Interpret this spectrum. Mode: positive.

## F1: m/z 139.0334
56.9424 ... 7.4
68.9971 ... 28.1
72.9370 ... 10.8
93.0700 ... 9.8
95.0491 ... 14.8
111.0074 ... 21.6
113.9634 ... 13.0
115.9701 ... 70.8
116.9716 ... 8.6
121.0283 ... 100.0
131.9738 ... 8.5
No annotation. Elutes at 336 s.

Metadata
Source: Homo sapiens
Sample: method: LC-MS/MS positive, data-dependent MS2 setting IE0; material: plasma
Data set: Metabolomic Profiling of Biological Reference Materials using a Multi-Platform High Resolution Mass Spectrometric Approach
